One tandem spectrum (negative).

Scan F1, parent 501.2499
59.014; 100.0 C2H3O2-
Identity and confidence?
Ion formula probably C28H37O8-. Confidence 0.71. Energy setting: 27.5.

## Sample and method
Species named by the depositors: Amorpha fruticosa
Acquired on: Q Exactive
Title: Reference metabolome of Amorpha fruticosa, several tissues, redundant spectra removed
